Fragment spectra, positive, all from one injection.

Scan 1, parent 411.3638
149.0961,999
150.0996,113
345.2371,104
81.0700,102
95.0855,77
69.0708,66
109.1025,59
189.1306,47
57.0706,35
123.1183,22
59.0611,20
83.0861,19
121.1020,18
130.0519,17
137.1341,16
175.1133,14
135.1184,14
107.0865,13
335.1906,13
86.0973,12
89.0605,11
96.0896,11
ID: By mass alone: 95.0855 C7H11+, 81.0700 C6H9+, 69.0708 C5H9+. Formula candidates: C29H47O+ (score 0.69, explains 53%). It comes off at 5.4 min.

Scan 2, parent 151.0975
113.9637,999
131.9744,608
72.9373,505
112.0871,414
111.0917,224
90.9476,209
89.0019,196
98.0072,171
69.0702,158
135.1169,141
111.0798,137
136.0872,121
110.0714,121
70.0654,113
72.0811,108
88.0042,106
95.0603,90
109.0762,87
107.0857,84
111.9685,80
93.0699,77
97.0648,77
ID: The ion is C7H11N4+. A better scan would help confirm this. Much of the strong signal is not assigned to this ion. It comes off at 5.5 min.

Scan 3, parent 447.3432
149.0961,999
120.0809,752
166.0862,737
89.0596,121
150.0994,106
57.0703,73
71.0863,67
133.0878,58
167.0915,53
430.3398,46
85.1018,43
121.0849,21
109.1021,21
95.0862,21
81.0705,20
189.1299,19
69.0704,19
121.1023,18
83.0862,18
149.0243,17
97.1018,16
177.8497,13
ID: By mass alone: 120.0809 C8H10N+, 89.0596 C4H9O2+, 57.0703 C4H9+. Formula candidates: C23H47N2O6+ (score 0.55, explains 98%). It comes off at 5.5 min.

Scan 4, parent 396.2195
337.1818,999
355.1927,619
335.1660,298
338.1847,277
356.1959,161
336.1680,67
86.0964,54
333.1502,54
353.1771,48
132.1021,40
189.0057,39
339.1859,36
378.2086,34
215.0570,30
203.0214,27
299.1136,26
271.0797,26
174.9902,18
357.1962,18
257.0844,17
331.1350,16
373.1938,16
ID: By mass alone: 86.0964 C5H12N+. Formula candidates: C24H30NO4+ (score 0.45, explains 77%); C21H34NO4S+ (score 0.27, explains 73%). It comes off at 5.5 min.

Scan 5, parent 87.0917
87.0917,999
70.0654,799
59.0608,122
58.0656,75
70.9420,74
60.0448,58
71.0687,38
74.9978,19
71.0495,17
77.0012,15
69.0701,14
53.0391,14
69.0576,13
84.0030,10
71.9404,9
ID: Losses from the precursor: NH3 to 70.0654, C2H4 to 59.0608. Assigned ions: 70.0654 C4H8N+, 59.0608 C2H7N2+, 58.0656 C3H8N+. [M+H]+ of C4H10N2; best candidate, uncertain: Piperazine, C1CNCCN1. It comes off at 5.5 min.
Possible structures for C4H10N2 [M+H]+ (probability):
0.70 Piperazine, C1CNCCN1
0.04 pyrrolidin-3-amine, NC1CCNC1
0.26 not listed

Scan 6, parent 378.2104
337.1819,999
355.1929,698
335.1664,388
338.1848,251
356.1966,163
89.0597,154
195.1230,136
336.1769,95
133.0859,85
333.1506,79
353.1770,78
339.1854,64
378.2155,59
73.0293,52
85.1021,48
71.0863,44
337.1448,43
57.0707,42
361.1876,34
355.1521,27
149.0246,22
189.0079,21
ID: Ion formula probably C17H32NO8+. This spectrum alone may not be enough to confirm it. Much of the strong signal is not assigned to this ion. It comes off at 5.5 min.

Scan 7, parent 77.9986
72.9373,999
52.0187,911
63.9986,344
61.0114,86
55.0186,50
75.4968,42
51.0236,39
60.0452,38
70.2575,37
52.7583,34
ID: Likely inorganic or metal-containing ion. A better scan would help confirm this. It comes off at 5.5 min.

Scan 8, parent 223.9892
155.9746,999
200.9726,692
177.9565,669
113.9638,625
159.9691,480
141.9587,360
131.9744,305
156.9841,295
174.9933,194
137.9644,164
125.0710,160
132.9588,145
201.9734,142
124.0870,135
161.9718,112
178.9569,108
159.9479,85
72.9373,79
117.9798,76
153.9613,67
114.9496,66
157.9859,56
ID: Likely inorganic or metal-containing ion. It comes off at 5.5 min.

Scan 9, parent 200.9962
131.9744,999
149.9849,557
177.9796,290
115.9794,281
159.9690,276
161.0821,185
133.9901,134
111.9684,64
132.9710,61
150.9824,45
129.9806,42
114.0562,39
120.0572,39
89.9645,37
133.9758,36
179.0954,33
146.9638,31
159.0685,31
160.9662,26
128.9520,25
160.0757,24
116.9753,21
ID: Likely inorganic or metal-containing ion. It comes off at 5.5 min.

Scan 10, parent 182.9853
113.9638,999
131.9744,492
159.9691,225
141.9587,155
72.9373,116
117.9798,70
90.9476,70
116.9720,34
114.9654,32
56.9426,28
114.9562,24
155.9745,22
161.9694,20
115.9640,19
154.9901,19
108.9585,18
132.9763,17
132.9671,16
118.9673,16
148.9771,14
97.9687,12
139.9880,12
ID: Likely inorganic or metal-containing ion. It comes off at 5.5 min.

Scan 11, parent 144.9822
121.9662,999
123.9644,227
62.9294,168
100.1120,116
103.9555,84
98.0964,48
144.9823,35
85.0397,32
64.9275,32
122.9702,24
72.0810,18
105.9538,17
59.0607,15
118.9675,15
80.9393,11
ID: Likely inorganic or metal-containing ion. It comes off at 5.5 min.

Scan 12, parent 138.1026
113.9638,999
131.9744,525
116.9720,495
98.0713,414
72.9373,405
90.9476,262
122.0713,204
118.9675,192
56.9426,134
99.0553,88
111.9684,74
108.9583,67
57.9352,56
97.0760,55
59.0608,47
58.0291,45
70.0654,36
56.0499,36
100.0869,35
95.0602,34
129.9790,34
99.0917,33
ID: Assigned ions: 122.0713 C6H8N3+, 98.0713 C4H8N3+, 97.0760 C5H9N2+, 59.0608 C2H7N2+. Ion formula probably C7H12N3+. Much of the strong signal is not assigned to this ion. It comes off at 5.5 min.

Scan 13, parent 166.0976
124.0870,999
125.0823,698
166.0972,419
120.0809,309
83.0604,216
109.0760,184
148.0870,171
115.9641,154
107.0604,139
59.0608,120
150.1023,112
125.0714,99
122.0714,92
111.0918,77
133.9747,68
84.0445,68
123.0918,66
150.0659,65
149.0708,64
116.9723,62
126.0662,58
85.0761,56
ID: Losses from the precursor: H2O to 148.0870, C2H2O to 124.0870. C8H12N3O+; most likely C8H11N3O as [M+H]+. No structure assigned. It comes off at 5.5 min.
Possible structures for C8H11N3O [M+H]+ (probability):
0.09 N-(2,5-dimethylpyrimidin-4-yl)acetamide, CC(=O)Nc1nc(C)ncc1C (in silico)
0.04 CC(=O)Nc1cnc(C)nc1C (in silico)
0.04 CC(=O)Nc1nc(C)cnc1C (in silico)
0.83 not listed

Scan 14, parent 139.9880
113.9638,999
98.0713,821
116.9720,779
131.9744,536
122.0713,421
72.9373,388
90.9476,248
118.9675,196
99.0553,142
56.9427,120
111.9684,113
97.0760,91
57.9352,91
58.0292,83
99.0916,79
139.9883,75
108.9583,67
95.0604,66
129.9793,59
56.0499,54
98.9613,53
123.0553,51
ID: Likely inorganic or metal-containing ion. A better scan would help confirm this. It comes off at 5.5 min.

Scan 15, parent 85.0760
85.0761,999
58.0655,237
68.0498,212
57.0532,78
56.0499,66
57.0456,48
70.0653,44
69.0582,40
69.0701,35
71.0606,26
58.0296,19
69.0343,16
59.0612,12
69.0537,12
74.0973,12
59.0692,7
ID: Losses from the precursor: NH3 to 68.0498, HCN to 58.0655, C2H4 to 57.0456. Fragments: 68.0498 C4H6N+, 58.0655 C3H8N+. C4H9N2+; most likely C4H8N2 as [M+H]+. No structure assigned. It comes off at 5.5 min.

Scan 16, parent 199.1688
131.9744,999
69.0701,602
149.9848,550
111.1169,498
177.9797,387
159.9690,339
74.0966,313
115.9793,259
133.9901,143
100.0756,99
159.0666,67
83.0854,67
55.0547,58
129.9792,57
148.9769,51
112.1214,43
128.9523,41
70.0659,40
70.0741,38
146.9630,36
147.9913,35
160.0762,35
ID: C12H23O2+; most likely C12H22O2 as [M+H]+. No structure assigned. Much of the strong signal is not assigned to this ion. It comes off at 5.6 min.

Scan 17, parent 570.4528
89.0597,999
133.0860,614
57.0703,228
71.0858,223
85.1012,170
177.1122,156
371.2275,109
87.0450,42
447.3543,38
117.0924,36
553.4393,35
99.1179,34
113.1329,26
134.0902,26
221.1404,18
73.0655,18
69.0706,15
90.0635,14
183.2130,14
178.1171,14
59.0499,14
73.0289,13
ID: C29H64NO9+; most likely C29H60O9 as [M+NH4]+. No structure assigned. Class: Organooxygen compounds. It comes off at 5.6 min.
Possible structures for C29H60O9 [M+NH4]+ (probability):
0.22 CCCCCCCCCCCCCOCCOCCOCCOCCOCCOCCOCCOCCO
0.15 CCCCCCCCCCCC(C)OCCOCCOCCOCCOCCOCCOCCOCCO
0.63 not listed

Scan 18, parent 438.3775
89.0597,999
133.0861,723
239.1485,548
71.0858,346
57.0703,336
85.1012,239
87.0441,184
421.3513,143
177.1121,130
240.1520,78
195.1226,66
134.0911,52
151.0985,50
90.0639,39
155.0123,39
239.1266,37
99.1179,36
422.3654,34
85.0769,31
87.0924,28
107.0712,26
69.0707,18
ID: Losses from the precursor: NH3 to 421.3513. Main product ions: 239.1485 C10H23O6+, 85.1012 C6H13+, 71.0858 C5H11+, 57.0703 C4H9+. C23H52NO6+; most likely C23H48O6 as [M+NH4]+. No structure assigned. Class: Organooxygen compounds. It comes off at 5.6 min.
Possible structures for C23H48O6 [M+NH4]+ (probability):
0.30 2-[2-[2-[2-(2-tridecoxyethoxy)ethoxy]ethoxy]ethoxy]ethanol, CCCCCCCCCCCCCOCCOCCOCCOCCOCCO
0.07 CCCCCCCCCCCC(C)OCCOCCOCCOCCOCCO (in silico)
0.63 not listed

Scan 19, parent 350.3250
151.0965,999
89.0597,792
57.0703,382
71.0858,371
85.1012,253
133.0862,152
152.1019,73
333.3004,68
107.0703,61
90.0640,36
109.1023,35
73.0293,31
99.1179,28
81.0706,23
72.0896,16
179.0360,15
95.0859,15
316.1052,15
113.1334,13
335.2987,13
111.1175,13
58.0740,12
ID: Main product ions: 151.0965 C6H15O4+, 57.0703 C4H9+. [M+NH4]+ of C19H40O4; a weak lead is 2-[2-(2-tridecoxyethoxy)ethoxy]ethanol, CCCCCCCCCCCCCOCCOCCOCCO or something close to it. Class: Organooxygen compounds. It comes off at 5.6 min.
Possible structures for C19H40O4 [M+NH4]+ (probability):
0.59 2-[2-(2-tridecoxyethoxy)ethoxy]ethanol, CCCCCCCCCCCCCOCCOCCOCCO
0.07 2-[2-[2-(11-methyldodecoxy)ethoxy]ethoxy]ethanol, CC(C)CCCCCCCCCCOCCOCCOCCO
0.34 not listed

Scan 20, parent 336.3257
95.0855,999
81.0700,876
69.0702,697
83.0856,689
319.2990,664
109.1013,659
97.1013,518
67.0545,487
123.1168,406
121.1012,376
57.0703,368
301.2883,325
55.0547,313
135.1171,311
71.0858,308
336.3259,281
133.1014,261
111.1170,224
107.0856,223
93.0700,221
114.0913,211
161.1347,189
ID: Losses from the precursor: NH3 to 319.2990, H2O + NH3 to 301.2883. Tentatively the lipid FA 22:2 amide (C22H41NO, [M+H]+). It comes off at 5.6 min.

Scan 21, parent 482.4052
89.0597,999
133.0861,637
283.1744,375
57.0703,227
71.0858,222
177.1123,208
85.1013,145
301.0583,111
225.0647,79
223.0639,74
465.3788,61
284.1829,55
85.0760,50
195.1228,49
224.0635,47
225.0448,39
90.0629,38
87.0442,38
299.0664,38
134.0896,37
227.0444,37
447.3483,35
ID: C25H56NO7+; most likely C25H52O7 as [M+NH4]+. No structure assigned. Class: Organooxygen compounds. It comes off at 5.6 min.
Possible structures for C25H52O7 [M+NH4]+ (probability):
0.28 CCCCCCCCCCCCCOCCOCCOCCOCCOCCOCCO
0.06 CCCCCCCCCCCC(C)OCCOCCOCCOCCOCCOCCO (in silico)
0.66 not listed

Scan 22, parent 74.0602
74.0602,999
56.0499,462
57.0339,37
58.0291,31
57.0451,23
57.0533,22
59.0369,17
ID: Losses from the precursor: H2O to 56.0499. C3H8NO+; most likely C3H7NO as [M+H]+. No structure assigned. It comes off at 5.6 min.
Possible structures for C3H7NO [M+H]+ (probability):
0.42 Aminoacetone, CC(=O)CN
0.06 Acetone oxime, CC(C)=NO
0.03 N-Methylacetamide, CNC(C)=O
0.03 3-Aminopropanal, NCCC=O
0.46 not listed

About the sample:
Organism: Mus musculus
Acquired on: Q-Exactive
Preparation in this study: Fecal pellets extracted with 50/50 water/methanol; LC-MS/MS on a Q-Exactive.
This injection: medium: high-fat diet; latitude and longitude as deposited: 32.84 N, 117.26 W; treatment: room air control; material: feces; extract: 50/50 water/methanol; time: collection 16; genotype: LDLR knockout; cage: 3; dose: 8 weeks; setting: On counter
Study: Mouse Fecal Metabolites
